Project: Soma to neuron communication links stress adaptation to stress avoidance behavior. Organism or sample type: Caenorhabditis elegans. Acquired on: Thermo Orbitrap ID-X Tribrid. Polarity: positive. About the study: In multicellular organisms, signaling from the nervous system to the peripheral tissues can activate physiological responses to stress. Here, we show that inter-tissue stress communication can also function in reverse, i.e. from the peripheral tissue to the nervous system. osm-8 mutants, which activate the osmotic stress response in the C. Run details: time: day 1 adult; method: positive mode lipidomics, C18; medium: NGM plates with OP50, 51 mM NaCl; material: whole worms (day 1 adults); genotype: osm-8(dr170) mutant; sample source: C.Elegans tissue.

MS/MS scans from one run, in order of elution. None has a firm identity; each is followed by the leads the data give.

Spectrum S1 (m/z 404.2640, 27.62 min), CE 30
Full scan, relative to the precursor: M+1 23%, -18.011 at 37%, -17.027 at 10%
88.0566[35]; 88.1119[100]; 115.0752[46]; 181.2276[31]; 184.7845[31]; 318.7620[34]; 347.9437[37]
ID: Tentative composition C20H38NO7+. A better scan would help confirm this. Much of the strong signal is not assigned to this ion.

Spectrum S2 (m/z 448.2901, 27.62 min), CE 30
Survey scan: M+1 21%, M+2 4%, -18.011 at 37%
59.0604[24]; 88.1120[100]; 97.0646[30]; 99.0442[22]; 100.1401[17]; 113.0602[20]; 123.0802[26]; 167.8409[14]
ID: Tentative composition C22H42NO8+. Estimated probability 0.51.
Fragment ions: m/z 88.1120 C5H14N+; m/z 97.0646 C6H9O+; m/z 99.0442 C5H7O2+; m/z 113.0602 C6H9O2+; m/z 123.0802 C8H11O+

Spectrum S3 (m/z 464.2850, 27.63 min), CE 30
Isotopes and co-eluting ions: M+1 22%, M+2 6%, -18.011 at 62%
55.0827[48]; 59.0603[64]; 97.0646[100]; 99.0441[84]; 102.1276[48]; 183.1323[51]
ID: Tentative composition C22H42NO9+. A better scan would help confirm this. Estimated probability 0.74.
Fragment ions: m/z 97.0646 C6H9O+; m/z 99.0441 C5H7O2+

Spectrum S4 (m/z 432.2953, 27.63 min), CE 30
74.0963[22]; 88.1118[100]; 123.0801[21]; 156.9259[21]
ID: Tentative composition C22H42NO7+. A better scan would help confirm this. Estimated probability 0.71. The spectrum may be mixed.
Fragment ions: m/z 74.0963 C4H12N+; m/z 88.1118 C5H14N+; m/z 123.0801 C8H11O+

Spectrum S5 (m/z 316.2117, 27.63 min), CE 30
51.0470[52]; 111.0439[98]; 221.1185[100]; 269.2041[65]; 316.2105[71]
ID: The ion is C16H30NO5+. A better scan would help confirm this. The spectrum may be mixed.

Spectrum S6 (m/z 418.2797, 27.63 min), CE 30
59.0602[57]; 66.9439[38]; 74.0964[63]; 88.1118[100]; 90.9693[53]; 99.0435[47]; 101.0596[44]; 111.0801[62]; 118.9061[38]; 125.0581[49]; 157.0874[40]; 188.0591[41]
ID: Tentative composition C21H40NO7+. A better scan would help confirm this. Estimated probability 0.89. The spectrum may be mixed.
Fragment ions: m/z 74.0964 C4H12N+; m/z 88.1118 C5H14N+; m/z 99.0435 C5H7O2+; m/z 101.0596 C5H9O2+; m/z 111.0801 C7H11O+; m/z 157.0874 C11H11N+•

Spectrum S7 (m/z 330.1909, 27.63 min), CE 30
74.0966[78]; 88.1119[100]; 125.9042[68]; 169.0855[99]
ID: Tentative composition C16H28NO6+. Estimated probability 0.90. The spectrum may be mixed.
Fragment ions: m/z 74.0966 C4H12N+; m/z 88.1119 C5H14N+; m/z 169.0855 C9H13O3+

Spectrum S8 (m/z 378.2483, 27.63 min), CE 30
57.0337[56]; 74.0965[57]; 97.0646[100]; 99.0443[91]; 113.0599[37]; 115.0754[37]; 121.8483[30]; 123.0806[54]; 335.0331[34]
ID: Tentative composition C18H36NO7+. Estimated probability 0.86. The spectrum may be mixed.
Fragment ions: m/z 57.0337 C3H5O+; m/z 97.0646 C6H9O+; m/z 99.0443 C5H7O2+; m/z 113.0599 C6H9O2+; m/z 115.0754 C6H11O2+; m/z 123.0806 C8H11O+

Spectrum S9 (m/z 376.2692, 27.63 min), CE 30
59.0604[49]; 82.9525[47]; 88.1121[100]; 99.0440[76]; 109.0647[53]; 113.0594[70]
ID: Tentative composition C19H38NO6+. Estimated probability 0.69. The spectrum may be mixed.
Fragment ions: m/z 88.1121 C5H14N+; m/z 99.0440 C5H7O2+; m/z 109.0647 C7H9O+; m/z 113.0594 C6H9O2+

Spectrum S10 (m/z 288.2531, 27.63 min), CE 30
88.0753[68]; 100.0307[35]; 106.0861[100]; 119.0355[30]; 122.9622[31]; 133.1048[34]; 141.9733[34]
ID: [M+H]+ of C16H33NO3; a weak lead is Lauryl diethanolamide, CCCCCCCCCCCC(=O)N(CCO)CCO or something close to it. Estimated probability 0.65. The spectrum may be mixed.
Chance of each structure for C16H33NO3 [M+H]+: 0.49 Lauryl diethanolamide, CCCCCCCCCCCC(=O)N(CCO)CCO; 0.51 other
Fragment ions: m/z 88.0753 C4H10NO+; m/z 106.0861 C4H12NO2+

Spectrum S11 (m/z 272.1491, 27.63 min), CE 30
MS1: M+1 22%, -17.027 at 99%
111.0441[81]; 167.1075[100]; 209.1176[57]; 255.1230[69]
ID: Tentative composition C13H22NO5+. Estimated probability 0.83.
Fragment ions: m/z 111.0441 C6H7O2+; m/z 209.1176 C12H17O3+ (CH5NO2 lost); m/z 255.1230 C13H19O5+ (NH3 lost)

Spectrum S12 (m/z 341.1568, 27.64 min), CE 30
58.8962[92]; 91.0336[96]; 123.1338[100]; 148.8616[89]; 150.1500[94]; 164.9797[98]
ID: Tentative composition C15H26NaO7+. Another ion of the same compound would help confirm this. Much of the strong signal is not assigned to this ion. The spectrum may be mixed.

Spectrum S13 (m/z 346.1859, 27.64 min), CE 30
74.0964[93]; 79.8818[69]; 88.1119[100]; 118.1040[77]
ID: Tentative composition C16H28NO7+. Estimated probability 0.64. The spectrum may be mixed.
Chance of each structure for C16H24O7 [M+NH4]+: 0.25 Rhododendrin, CC(CCc1ccc(O)cc1)OC1OC(CO)C(O)C(O)C1O; 0.75 other
Fragment ions: m/z 74.0964 C4H12N+; m/z 88.1119 C5H14N+

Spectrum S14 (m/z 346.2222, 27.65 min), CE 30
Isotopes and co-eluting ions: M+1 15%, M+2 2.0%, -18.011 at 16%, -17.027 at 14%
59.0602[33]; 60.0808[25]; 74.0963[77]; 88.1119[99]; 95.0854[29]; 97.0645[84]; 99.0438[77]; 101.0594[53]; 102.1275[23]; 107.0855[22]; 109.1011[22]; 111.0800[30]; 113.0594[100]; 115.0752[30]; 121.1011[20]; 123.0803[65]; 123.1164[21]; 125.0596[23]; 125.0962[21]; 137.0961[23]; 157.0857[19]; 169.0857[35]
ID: Tentative composition C17H32NO6+. A better scan would help confirm this. Estimated probability 0.88.
Fragment ions: m/z 60.0808 C3H10N+; m/z 74.0963 C4H12N+; m/z 88.1119 C5H14N+; m/z 95.0854 C7H11+; m/z 97.0645 C6H9O+; m/z 99.0438 C5H7O2+; m/z 101.0594 C5H9O2+; m/z 102.1275 C6H16N+; m/z 107.0855 C8H11+; m/z 109.1011 C8H13+; m/z 111.0800 C7H11O+; m/z 113.0594 C6H9O2+; m/z 115.0752 C6H11O2+; m/z 121.1011 C9H13+; m/z 123.0803 C8H11O+; m/z 123.1164 C9H15+; m/z 125.0596 C7H9O2+; m/z 125.0962 C8H13O+; m/z 137.0961 C9H13O+; m/z 157.0857 C8H13O3+; m/z 169.0857 C9H13O3+

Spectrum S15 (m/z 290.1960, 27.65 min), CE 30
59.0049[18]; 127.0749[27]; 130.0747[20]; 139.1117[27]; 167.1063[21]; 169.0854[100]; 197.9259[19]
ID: Tentative composition C14H28NO5+. A better scan would help confirm this. Much of the strong signal is not assigned to this ion. The spectrum may be mixed.
